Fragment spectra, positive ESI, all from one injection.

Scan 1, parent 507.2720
81.070 / 30 [C6H9+]; 93.070 / 25 [C7H9+]; 95.086 / 29 [C7H11+]; 98.984 / 17 [H4O4P+]; 107.086 / 20 [C8H11+]; 109.101 / 17 [C8H13+]; 119.086 / 16 [C9H11+]; 121.101 / 19 [C9H13+]; 155.010 / 22 [C3H8O5P+]; 335.258 / 100 [C21H35O3+ (C3H9O6P lost)]
Best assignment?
Likely the lipid LPG 18:3 (C24H43O9P, [M+H]+). Confidence 0.89. Elutes at 10.2 min.

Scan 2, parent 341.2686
81.070 / 6 [C6H9+]; 95.086 / 11 [C7H11+]; 109.101 / 6 [C8H13+]; 119.086 / 6 [C9H11+]; 121.102 / 10 [C9H13+]; 245.226 / 7 [C18H29+ (C2H8O4 lost)]; 263.237 / 22 [C18H31O+ (C2H6O3 lost)]; 291.232 / 100 [C19H31O2+ (CH6O2 lost)]; 313.322 / 7; 341.265 / 11 [C20H37O4+ precursor]
Which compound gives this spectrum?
Ion C20H37O4+, likely [M+H]+ of C20H36O4; structure open. Confidence 0.83. Elutes at 10.8 min.

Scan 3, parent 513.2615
111.044 / 59 [C6H7O2+]; 129.055 / 31 [C6H9O3+]; 131.086 / 25 [C10H11+]; 155.011 / 33 [C3H8O5P+]; 215.128 / 86 [C11H19O4+]; 216.131 / 97; 228.160 / 28; 312.254 / 25; 335.086 / 50; 336.089 / 100
Identity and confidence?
Ion formula C26H42O8P+; adduct and structure open. Another ion of the same compound would help confirm this. Confidence 0.95. Elutes at 10.3 min.

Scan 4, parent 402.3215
81.070 / 21 [C6H9+]; 95.086 / 24 [C7H11+]; 109.065 / 27 [C7H9O+]; 109.101 / 17 [C8H13+]; 141.091 / 28 [C8H13O2+]; 169.122 / 49 [C10H17O2+]; 237.149 / 29; 265.180 / 100; 317.248 / 33 [C21H33O2+ (CH11NO3 lost)]; 335.258 / 64 [C21H35O3+ (CH9NO2 lost)]
Annotation?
Ion C22H44NO5+, likely [M+NH4]+ of C22H40O5; structure open. Confidence 0.90. Elutes at 10.5 min.

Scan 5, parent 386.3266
81.070 / 23 [C6H9+]; 95.086 / 20 [C7H11+]; 109.101 / 17 [C8H13+]; 121.101 / 17 [C9H13+]; 143.107 / 19 [C8H15O2+]; 149.133 / 71 [C11H17+]; 159.117 / 17 [C12H15+]; 167.143 / 42 [C11H19O+]; 245.175 / 100 [C13H25O4+ (C9H19N lost)]; 267.196 / 28
What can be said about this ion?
Ion formula probably C22H44NO4+. Confidence 0.83. Elutes at 10.8 min.

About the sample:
Source given for the study: Ocean Environmental Samples
Acquired on: Q Exactive
Method: Q Exactive
Study: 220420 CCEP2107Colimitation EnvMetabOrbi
